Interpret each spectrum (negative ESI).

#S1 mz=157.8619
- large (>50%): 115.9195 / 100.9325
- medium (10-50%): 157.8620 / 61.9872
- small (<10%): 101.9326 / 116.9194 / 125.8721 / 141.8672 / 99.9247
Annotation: Likely inorganic or metal-containing ion. Confidence 0.80. Eluted at 6.2 min. Energy setting: 40.

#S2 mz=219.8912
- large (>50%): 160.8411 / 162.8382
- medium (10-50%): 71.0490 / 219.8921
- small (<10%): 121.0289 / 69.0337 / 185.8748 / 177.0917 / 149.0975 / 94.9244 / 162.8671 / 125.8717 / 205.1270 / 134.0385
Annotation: Likely inorganic or metal-containing ion. Confidence 0.80. Eluted at 6.2 min. Energy setting: 40.

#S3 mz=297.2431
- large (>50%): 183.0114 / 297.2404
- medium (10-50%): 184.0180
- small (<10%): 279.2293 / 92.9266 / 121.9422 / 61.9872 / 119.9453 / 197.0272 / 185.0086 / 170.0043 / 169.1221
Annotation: Composition C18H33O3-; not identified further. The spectrum may be mixed. Eluted at 6.2 min. Energy setting: 40.

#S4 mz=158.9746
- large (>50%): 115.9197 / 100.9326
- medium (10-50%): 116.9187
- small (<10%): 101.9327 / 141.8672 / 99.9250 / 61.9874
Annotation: Likely inorganic or metal-containing ion. Confidence 0.80. Eluted at 6.2 min. Energy setting: 40.

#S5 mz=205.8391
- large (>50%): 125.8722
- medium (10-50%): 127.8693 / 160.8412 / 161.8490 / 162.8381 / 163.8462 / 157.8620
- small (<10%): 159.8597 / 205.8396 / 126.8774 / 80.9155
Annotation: Likely inorganic or metal-containing ion. Confidence 0.80. Eluted at 6.2 min. Energy setting: 40.

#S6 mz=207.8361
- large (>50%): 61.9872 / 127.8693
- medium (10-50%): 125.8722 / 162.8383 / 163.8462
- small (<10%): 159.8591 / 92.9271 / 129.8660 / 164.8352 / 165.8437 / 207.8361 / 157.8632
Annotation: Likely inorganic or metal-containing ion. Confidence 0.80. Eluted at 6.2 min. Energy setting: 40.

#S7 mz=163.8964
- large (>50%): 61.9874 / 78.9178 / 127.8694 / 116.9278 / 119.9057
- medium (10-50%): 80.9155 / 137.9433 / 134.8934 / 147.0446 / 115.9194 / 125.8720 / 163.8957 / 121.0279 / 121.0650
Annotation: Likely inorganic or metal-containing ion. Confidence 0.80. Eluted at 6.2 min. Energy setting: 40.

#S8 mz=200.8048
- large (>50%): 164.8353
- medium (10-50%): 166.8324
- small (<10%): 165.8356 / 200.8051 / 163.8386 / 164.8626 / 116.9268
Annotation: Likely inorganic or metal-containing ion. Confidence 0.80. Eluted at 6.2 min. Energy setting: 40.

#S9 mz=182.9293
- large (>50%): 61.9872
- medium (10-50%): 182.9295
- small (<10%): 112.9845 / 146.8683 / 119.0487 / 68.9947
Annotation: Likely inorganic or metal-containing ion. Confidence 0.80. Eluted at 6.2 min. Energy setting: 40.

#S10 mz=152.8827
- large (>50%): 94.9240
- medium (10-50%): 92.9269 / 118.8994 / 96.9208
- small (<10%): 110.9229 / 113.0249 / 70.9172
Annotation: Likely inorganic or metal-containing ion. Confidence 0.80. Eluted at 6.2 min. Energy setting: 40.

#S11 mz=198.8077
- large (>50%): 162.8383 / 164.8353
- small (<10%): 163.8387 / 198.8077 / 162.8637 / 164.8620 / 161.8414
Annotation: Likely inorganic or metal-containing ion. Confidence 0.80. Eluted at 6.2 min. Energy setting: 40.

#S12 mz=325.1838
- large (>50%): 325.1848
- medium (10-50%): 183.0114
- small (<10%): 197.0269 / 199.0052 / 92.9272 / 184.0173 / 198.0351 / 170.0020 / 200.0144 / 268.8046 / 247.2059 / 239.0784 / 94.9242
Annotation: Candidate ion formulas, none certain: C18H29O3S- (37% of fragment height). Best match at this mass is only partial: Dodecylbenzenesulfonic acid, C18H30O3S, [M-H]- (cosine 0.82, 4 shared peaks). Eluted at 6.2 min. Energy setting: 40.

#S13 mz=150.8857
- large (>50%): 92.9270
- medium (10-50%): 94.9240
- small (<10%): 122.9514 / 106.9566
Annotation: Likely inorganic or metal-containing ion. Confidence 0.80. Eluted at 6.2 min. Energy setting: 40.

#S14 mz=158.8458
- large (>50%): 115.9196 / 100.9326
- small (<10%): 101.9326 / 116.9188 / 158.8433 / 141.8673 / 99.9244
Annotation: Likely inorganic or metal-containing ion. Confidence 0.80. The spectrum may be mixed. Eluted at 6.2 min. Energy setting: 40.

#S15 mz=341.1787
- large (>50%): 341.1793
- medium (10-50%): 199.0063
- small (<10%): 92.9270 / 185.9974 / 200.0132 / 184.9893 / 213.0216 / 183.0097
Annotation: Candidate ion formulas, none certain: C18H29O4S- (68% of fragment height). Eluted at 6.2 min. Energy setting: 40.

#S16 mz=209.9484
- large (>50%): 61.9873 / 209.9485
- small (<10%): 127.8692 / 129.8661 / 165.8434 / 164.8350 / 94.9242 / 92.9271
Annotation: Likely inorganic or metal-containing ion. Confidence 0.80. Eluted at 6.2 min. Energy setting: 40.

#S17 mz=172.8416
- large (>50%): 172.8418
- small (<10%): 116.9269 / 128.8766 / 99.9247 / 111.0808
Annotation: Likely inorganic or metal-containing ion. Confidence 0.80. Eluted at 6.2 min. Energy setting: 40.

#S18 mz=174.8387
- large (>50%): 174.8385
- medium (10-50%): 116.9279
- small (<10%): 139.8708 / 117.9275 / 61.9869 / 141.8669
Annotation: Likely inorganic or metal-containing ion. Confidence 0.80. Eluted at 6.2 min. Energy setting: 40.

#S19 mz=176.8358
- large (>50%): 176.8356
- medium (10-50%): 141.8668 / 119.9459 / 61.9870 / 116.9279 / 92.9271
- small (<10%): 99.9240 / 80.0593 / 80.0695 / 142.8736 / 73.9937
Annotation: Likely inorganic or metal-containing ion. Confidence 0.80. Eluted at 6.2 min. Energy setting: 40.

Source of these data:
Species: Homo sapiens
Instrument: Thermo Q Exactive HF-X Orbitrap
Strain: SNU-668 Erastin-resistant
Method: negative ion mode
Genotype: ESRP1 knockdown (shRNA)
Material: gastric cancer cells
Sample: sample source: siESRP1_1; chromatography: Reversed phase; ACQUITY UPLC HSS T3 (100 x 2.1 mm, 1.8 µm)
Dataset: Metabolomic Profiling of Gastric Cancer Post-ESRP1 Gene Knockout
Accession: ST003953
